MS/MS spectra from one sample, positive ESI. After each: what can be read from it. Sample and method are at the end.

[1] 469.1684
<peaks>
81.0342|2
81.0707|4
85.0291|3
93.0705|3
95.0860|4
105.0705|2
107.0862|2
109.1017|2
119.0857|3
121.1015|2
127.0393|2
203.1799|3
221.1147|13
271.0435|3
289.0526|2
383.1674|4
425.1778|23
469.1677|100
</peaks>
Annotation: Best ion formula, uncertain: C20H30NaO11+. CE 27.5.
Assigned peaks: 469.1677 C20H30NaO11+ (precursor); 425.1778 C19H30NaO9+ loss of CO2; 383.1674 C17H28NaO8+ loss of C3H2O3; 289.0526 C9H14NaO9+ loss of C11H16O2; 271.0435 C9H12NaO8+ loss of C11H18O3; 221.1147 C11H18NaO3+; 203.1799 C15H23+; 127.0393 C6H7O3+; 121.1015 C9H13+; 119.0857 C9H11+; 109.1017 C8H13+; 107.0862 C8H11+; 105.0705 C8H9+; 95.0860 C7H11+; 93.0705 C7H9+; 85.0291 C4H5O2+; 81.0707 C6H9+; 81.0342 C5H5O+

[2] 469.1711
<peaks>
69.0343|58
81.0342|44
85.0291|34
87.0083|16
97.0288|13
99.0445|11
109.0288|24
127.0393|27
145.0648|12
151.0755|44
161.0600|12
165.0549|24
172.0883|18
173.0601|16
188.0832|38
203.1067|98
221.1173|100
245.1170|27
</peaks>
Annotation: Best ion formula, uncertain: C22H29O11+. CE 27.5.
Assigned peaks: 245.1170 C15H17O3+; 221.1173 C13H17O3+; 203.1067 C13H15O2+; 188.0832 C12H12O2+•; 173.0601 C11H9O2+; 172.0883 C12H12O+•; 165.0549 C9H9O3+; 161.0600 C10H9O2+; 151.0755 C9H11O2+; 145.0648 C10H9O+; 127.0393 C6H7O3+; 109.0288 C6H5O2+; 99.0445 C5H7O2+; 97.0288 C5H5O2+; 87.0083 C3H3O3+; 85.0291 C4H5O2+; 81.0342 C5H5O+; 69.0343 C4H5O+

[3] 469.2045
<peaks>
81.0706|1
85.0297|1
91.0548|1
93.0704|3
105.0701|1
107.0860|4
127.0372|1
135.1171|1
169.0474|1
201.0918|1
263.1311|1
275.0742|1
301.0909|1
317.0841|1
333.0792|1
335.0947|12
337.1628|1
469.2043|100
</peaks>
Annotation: [M+Na]+ of C21H34O10; a weak lead is CC1(C)C2CC=C(COC3OC(COC4OCC(O)(CO)C4O)C(O)C(O)C3O)C1C2 or something close to it. CE 27.5.
Assigned peaks: 469.2043 C21H34NaO10+ (precursor); 337.1628 C16H26NaO6+ loss of C5H8O4; 335.0947 C11H20NaO10+ loss of C10H14; 333.0792 C11H18NaO10+ loss of C10H16; 317.0841 C11H18NaO9+ loss of C10H16O; 275.0742 C9H16NaO8+ loss of C12H18O2; 201.0918 C13H13O2+; 169.0474 C6H10NaO4+; 135.1171 C10H15+; 127.0372 C4H8NaO3+; 107.0860 C8H11+; 105.0701 C8H9+; 93.0704 C7H9+; 91.0548 C7H7+; 81.0706 C6H9+

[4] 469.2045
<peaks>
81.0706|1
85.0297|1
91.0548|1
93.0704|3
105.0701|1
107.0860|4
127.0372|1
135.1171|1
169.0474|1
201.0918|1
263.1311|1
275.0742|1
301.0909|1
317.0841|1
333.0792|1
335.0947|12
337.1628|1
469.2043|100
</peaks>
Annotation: [M+Na]+ of C21H34O10; a weak lead is CC1(C)C2CC=C(COC3OC(COC4OCC(O)(CO)C4O)C(O)C(O)C3O)C1C2 or something close to it. CE 27.5.
Assigned peaks: 469.2043 C21H34NaO10+ (precursor); 337.1628 C16H26NaO6+ loss of C5H8O4; 335.0947 C11H20NaO10+ loss of C10H14; 333.0792 C11H18NaO10+ loss of C10H16; 317.0841 C11H18NaO9+ loss of C10H16O; 275.0742 C9H16NaO8+ loss of C12H18O2; 201.0918 C13H13O2+; 169.0474 C6H10NaO4+; 135.1171 C10H15+; 127.0372 C4H8NaO3+; 107.0860 C8H11+; 105.0701 C8H9+; 93.0704 C7H9+; 91.0548 C7H7+; 81.0706 C6H9+

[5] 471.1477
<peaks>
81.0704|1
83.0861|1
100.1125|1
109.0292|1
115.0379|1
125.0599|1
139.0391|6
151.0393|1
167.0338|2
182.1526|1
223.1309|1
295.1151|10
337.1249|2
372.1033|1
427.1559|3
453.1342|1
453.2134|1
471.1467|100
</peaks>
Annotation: Ion C19H28NaO12+, likely [M+Na]+ of C19H28O12; structure open. CE 27.5.
Assigned peaks: 471.1467 C19H28NaO12+ (precursor); 337.1249 C15H22NaO7+ loss of C4H6O5; 295.1151 C13H20NaO6+ loss of C6H8O6; 223.1309 C11H20NaO3+; 167.0338 C8H7O4+; 151.0393 C8H7O3+; 139.0391 C7H7O3+; 125.0599 C7H9O2+; 109.0292 C6H5O2+; 83.0861 C6H11+; 81.0704 C6H9+

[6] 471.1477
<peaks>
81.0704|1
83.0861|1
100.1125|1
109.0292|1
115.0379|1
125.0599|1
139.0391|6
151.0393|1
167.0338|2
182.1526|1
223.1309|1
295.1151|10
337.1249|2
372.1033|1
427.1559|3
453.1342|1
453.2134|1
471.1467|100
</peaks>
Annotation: Ion C19H28NaO12+, likely [M+Na]+ of C19H28O12; structure open. CE 27.5.
Assigned peaks: 471.1467 C19H28NaO12+ (precursor); 337.1249 C15H22NaO7+ loss of C4H6O5; 295.1151 C13H20NaO6+ loss of C6H8O6; 223.1309 C11H20NaO3+; 167.0338 C8H7O4+; 151.0393 C8H7O3+; 139.0391 C7H7O3+; 125.0599 C7H9O2+; 109.0292 C6H5O2+; 83.0861 C6H11+; 81.0704 C6H9+

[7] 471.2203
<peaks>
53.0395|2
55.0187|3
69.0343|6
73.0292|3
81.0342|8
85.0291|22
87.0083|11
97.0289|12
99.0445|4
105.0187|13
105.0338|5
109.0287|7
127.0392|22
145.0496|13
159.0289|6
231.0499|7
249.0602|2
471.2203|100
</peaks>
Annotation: Best ion formula, uncertain: C21H36NaO10+. CE 27.5.
Assigned peaks: 471.2203 C21H36NaO10+ (precursor); 249.0602 C9H13O8+; 231.0499 C9H11O7+; 159.0289 C6H7O5+; 145.0496 C6H9O4+; 127.0392 C6H7O3+; 109.0287 C6H5O2+; 105.0338 C7H5O+; 105.0187 C3H5O4+; 99.0445 C5H7O2+; 97.0289 C5H5O2+; 87.0083 C3H3O3+; 85.0291 C4H5O2+; 81.0342 C5H5O+; 73.0292 C3H5O2+; 69.0343 C4H5O+; 55.0187 C3H3O+; 53.0395 C4H5+

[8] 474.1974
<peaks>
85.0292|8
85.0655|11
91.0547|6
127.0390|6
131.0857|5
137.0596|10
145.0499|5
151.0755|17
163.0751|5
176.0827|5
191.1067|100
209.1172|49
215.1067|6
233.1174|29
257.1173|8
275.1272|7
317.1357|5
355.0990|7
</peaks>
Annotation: Best ion formula, uncertain: C21H32NO11+. CE 27.5.
Assigned peaks: 275.1272 C16H19O4+ loss of C5H13NO7; 257.1173 C16H17O3+; 233.1174 C14H17O3+; 215.1067 C14H15O2+; 209.1172 C12H17O3+; 191.1067 C12H15O2+; 163.0751 C10H11O2+; 151.0755 C9H11O2+; 145.0499 C6H9O4+; 137.0596 C8H9O2+; 131.0857 C10H11+; 127.0390 C6H7O3+; 91.0547 C7H7+; 85.0655 C5H9O+; 85.0292 C4H5O2+

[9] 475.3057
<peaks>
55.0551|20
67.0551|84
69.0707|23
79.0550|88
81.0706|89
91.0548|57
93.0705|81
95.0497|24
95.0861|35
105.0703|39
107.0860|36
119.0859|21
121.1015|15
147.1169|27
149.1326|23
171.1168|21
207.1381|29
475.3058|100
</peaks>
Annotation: Best ion formula, uncertain: C28H43O6+. CE 27.5.
Assigned peaks: 475.3058 C28H43O6+ (precursor); 207.1381 C13H19O2+; 171.1168 C13H15+; 149.1326 C11H17+; 147.1169 C11H15+; 121.1015 C9H13+; 119.0859 C9H11+; 107.0860 C8H11+; 105.0703 C8H9+; 95.0861 C7H11+; 95.0497 C6H7O+; 93.0705 C7H9+; 91.0548 C7H7+; 81.0706 C6H9+; 79.0550 C6H7+; 69.0707 C5H9+; 67.0551 C5H7+; 55.0551 C4H7+

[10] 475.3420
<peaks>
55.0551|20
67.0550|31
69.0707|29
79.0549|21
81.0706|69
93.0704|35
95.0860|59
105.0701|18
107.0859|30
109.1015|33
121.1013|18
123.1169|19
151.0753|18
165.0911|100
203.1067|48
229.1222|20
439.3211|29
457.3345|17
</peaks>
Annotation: Best ion formula, uncertain: C29H47O5+. CE 27.5.
Assigned peaks: 439.3211 C29H43O3+ loss of 2 H2O; 229.1222 C15H17O2+; 203.1067 C13H15O2+; 165.0911 C10H13O2+; 151.0753 C9H11O2+; 123.1169 C9H15+; 121.1013 C9H13+; 109.1015 C8H13+; 107.0859 C8H11+; 105.0701 C8H9+; 95.0860 C7H11+; 93.0704 C7H9+; 81.0706 C6H9+; 79.0549 C6H7+; 69.0707 C5H9+; 67.0550 C5H7+; 55.0551 C4H7+

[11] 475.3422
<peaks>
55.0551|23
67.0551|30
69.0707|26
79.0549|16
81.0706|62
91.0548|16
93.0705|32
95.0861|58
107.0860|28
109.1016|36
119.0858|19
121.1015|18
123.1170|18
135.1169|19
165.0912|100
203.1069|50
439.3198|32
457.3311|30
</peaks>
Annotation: Best ion formula, uncertain: C29H47O5+. CE 27.5.
Assigned peaks: 457.3311 C29H45O4+ loss of H2O; 439.3198 C29H43O3+ loss of 2 H2O; 203.1069 C13H15O2+; 165.0912 C10H13O2+; 135.1169 C10H15+; 123.1170 C9H15+; 121.1015 C9H13+; 119.0858 C9H11+; 109.1016 C8H13+; 107.0860 C8H11+; 95.0861 C7H11+; 93.0705 C7H9+; 91.0548 C7H7+; 81.0706 C6H9+; 79.0549 C6H7+; 69.0707 C5H9+; 67.0551 C5H7+; 55.0551 C4H7+

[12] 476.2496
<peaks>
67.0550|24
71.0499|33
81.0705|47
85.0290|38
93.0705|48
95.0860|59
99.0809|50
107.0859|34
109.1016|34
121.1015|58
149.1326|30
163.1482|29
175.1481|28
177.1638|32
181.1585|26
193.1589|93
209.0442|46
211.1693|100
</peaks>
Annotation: Best ion formula, uncertain: C22H38NO10+. CE 27.5.
Assigned peaks: 211.1693 C13H23O2+; 209.0442 C10H9O5+; 193.1589 C13H21O+; 181.1585 C12H21O+; 177.1638 C13H21+; 175.1481 C13H19+; 163.1482 C12H19+; 149.1326 C11H17+; 121.1015 C9H13+; 109.1016 C8H13+; 107.0859 C8H11+; 99.0809 C6H11O+; 95.0860 C7H11+; 93.0705 C7H9+; 85.0290 C4H5O2+; 81.0705 C6H9+; 71.0499 C4H7O+; 67.0550 C5H7+
Ranked candidates for C22H34O10 [M+NH4]+: CC1=CC(=O)CC(C)(C)C1CCC(C)OC1OC(COC(=O)CC(=O)O)C(O)C(O)C1O, p=10%; other, p=90%

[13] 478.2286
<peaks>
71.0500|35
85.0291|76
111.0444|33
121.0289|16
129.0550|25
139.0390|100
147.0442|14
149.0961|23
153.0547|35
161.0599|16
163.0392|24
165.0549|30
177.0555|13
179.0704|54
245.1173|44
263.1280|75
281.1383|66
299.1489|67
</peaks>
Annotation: Ion C21H36NO11+, likely [M+NH4]+ of C21H32O11; structure open. CE 27.5.
Assigned peaks: 299.1489 C15H23O6+ loss of C6H13NO5; 281.1383 C15H21O5+ loss of C6H15NO6; 245.1173 C15H17O3+; 179.0704 C10H11O3+; 177.0555 C10H9O3+; 165.0549 C9H9O3+; 163.0392 C9H7O3+; 161.0599 C10H9O2+; 153.0547 C8H9O3+; 149.0961 C10H13O+; 147.0442 C9H7O2+; 139.0390 C7H7O3+; 129.0550 C6H9O3+; 121.0289 C7H5O2+; 111.0444 C6H7O2+; 85.0291 C4H5O2+; 71.0500 C4H7O+

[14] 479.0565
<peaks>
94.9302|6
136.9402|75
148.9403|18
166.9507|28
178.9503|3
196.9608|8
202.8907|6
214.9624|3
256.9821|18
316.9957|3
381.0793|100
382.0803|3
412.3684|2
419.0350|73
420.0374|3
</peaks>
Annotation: Likely inorganic or metal-containing ion. CE 27.5.

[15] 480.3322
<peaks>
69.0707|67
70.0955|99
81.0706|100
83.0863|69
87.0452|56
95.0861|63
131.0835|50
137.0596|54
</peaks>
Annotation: Best ion formula, uncertain: C27H46NO6+. CE 27.5.
Assigned peaks: 137.0596 C8H9O2+; 95.0861 C7H11+; 83.0863 C6H11+; 81.0706 C6H9+; 69.0707 C5H9+

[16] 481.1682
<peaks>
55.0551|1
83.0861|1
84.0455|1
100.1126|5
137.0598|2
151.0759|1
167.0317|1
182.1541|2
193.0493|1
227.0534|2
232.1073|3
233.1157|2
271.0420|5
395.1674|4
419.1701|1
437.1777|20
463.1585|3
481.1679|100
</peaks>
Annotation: Ion C21H30NaO11+, likely [M+Na]+ of C21H30O11; structure open. CE 27.5.
Assigned peaks: 481.1679 C21H30NaO11+ (precursor); 463.1585 C21H28NaO10+ loss of H2O; 437.1777 C20H30NaO9+ loss of CO2; 395.1674 C18H28NaO8+ loss of C3H2O3; 271.0420 C9H12NaO8+; 233.1157 C12H18NaO3+; 232.1073 C12H17NaO3+•; 227.0534 C8H12NaO6+; 193.0493 C10H9O4+; 167.0317 C6H8NaO4+; 151.0759 C9H11O2+; 137.0598 C8H9O2+; 83.0861 C6H11+; 55.0551 C4H7+

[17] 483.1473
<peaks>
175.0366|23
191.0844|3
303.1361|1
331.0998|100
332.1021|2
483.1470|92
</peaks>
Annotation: Formula candidates: C20H28NaO12+ (score 0.75, explains 91%). The first would be C20H28O12 as [M+Na]+. Assuming C20H28NaO12+: main product ions: 331.0998 C12H20NaO9+, 175.0366 C8H8NaO3+. CE 27.5.

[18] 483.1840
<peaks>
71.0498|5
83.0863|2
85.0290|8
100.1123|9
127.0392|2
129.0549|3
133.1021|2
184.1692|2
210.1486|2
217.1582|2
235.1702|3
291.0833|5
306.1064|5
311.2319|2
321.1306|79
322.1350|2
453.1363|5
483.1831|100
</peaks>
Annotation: Mass differences fit C6H10O5 to 321.1306. By mass alone: 100.1123 C6H14N+. CE 27.5.

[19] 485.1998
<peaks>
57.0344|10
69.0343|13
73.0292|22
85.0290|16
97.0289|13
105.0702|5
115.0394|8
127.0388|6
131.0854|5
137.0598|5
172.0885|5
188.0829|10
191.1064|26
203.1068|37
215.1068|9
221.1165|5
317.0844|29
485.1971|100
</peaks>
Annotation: By mass alone: 137.0598 C8H9O2+, 131.0854 C10H11+, 127.0388 C6H7O3+, 115.0394 C5H7O3+, 105.0702 C8H9+, 97.0289 C5H5O2+. Formula candidates: C21H34NaO11+ (score 0.10, explains 73%). CE 27.5.

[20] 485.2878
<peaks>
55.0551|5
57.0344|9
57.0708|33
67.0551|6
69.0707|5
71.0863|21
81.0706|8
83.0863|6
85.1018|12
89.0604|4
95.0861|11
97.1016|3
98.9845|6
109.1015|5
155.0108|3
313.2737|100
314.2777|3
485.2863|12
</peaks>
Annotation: Tentatively the lipid LPG 16:0 (C22H45O9P, [M+H]+). CE 27.5.
Assigned peaks: 485.2863 C22H46O9P+ (precursor); 313.2737 C19H37O3+ loss of C3H9O6P; 109.1015 C8H13+; 98.9845 H4O4P+; 95.0861 C7H11+; 85.1018 C6H13+; 83.0863 C6H11+; 81.0706 C6H9+; 71.0863 C5H11+; 69.0707 C5H9+; 67.0551 C5H7+; 57.0708 C4H9+; 57.0344 C3H5O+; 55.0551 C4H7+

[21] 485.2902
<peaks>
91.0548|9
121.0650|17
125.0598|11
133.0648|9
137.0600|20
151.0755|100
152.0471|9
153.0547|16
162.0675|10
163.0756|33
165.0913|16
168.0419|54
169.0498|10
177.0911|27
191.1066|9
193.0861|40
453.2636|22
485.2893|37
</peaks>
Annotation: Ion C29H41O6+, likely [M+H]+ of C29H40O6; structure open. CE 27.5.
Assigned peaks: 485.2893 C29H41O6+ (precursor); 453.2636 C28H37O5+ loss of CH4O; 193.0861 C11H13O3+; 191.1066 C12H15O2+; 177.0911 C11H13O2+; 169.0498 C8H9O4+; 168.0419 C8H8O4+•; 165.0913 C10H13O2+; 163.0756 C10H11O2+; 162.0675 C10H10O2+•; 153.0547 C8H9O3+; 151.0755 C9H11O2+; 137.0600 C8H9O2+; 133.0648 C9H9O+; 125.0598 C7H9O2+; 121.0650 C8H9O+; 91.0548 C7H7+
Ranked candidates for C29H40O6 [M+H]+: COC1=CC(=O)C(O)=C(CCCCCCCC=CCCCCCc2cc(O)c(C)c(OC)c2)C1=O (in silico), p=7%; COC1=CC(=O)C(CCCCCCCC=CCCCCCc2cc(O)c(C)c(OC)c2)=C(O)C1=O (in silico), p=3%; other, p=90%

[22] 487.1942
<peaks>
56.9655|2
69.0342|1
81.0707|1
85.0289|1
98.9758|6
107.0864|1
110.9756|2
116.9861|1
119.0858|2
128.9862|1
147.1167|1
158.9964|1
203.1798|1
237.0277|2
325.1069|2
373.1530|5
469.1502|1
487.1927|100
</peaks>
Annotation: By mass alone: 147.1167 C11H15+, 119.0858 C9H11+, 85.0289 C4H5O2+. CE 27.5.

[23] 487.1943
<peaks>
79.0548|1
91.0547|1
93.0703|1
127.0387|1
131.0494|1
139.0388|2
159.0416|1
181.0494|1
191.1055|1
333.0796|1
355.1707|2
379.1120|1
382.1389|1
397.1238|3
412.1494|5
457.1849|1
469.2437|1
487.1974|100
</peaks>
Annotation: Mass differences fit CH2O to 457.1849. By mass alone: 139.0388 C7H7O3+, 127.0387 C6H7O3+, 93.0703 C7H9+, 91.0547 C7H7+, 79.0548 C6H7+. CE 27.5.

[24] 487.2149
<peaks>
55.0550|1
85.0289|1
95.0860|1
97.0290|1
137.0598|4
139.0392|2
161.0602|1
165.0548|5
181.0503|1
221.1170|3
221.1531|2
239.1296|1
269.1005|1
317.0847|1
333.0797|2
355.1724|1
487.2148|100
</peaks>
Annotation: Mass differences fit C5H8O4 to 355.1724. By mass alone: 139.0392 C7H7O3+, 137.0598 C8H9O2+, 97.0290 C5H5O2+, 95.0860 C7H11+, 85.0289 C4H5O2+. Formula candidates: C27H35O6S+ (score 0.40, explains 87%). CE 27.5.

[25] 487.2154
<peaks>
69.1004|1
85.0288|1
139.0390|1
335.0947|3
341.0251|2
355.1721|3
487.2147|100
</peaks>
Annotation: Best ion formula, uncertain: C21H36NaO11+. CE 27.5.
Assigned peaks: 487.2147 C21H36NaO11+ (precursor); 355.1721 C16H28NaO7+ loss of C5H8O4; 335.0947 C11H20NaO10+ loss of C10H16O; 139.0390 C7H7O3+; 85.0288 C4H5O2+
Ranked candidates for C21H36O11 [M+Na]+: CC(=CCCC(C)=CCOC1OC(COC2OCC(O)C(O)C2O)C(O)C(O)C1O)CO, p=13%; CC1(C)C2CC(OC3OC(COC4OCC(O)(CO)C4O)C(O)C(O)C3O)C1(C)CC2O, p=7%; Linalool 3,6-oxide primeveroside, C=CC1(C)CCC(C(C)(C)OC2OC(COC3OCC(O)C(O)C3O)C(O)C(O)C2O)O1, p=6%; C=C(C)C1CCC(C)(O)C(OC2OC(COC3OCC(O)(CO)C3O)C(O)C(O)C2O)C1, p=6%; CC1(C)C2CC(OC3OC(CO)C(OC4OCC(O)(CO)C4O)C(O)C3O)C1(C)CC2O, p=6%; other, p=62%

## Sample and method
Species named by the depositors: Ardisia japonica
Instrument: Q Exactive
Study: Reference metabolome of Ardisia japonica, several tissues, redundant spectra removed
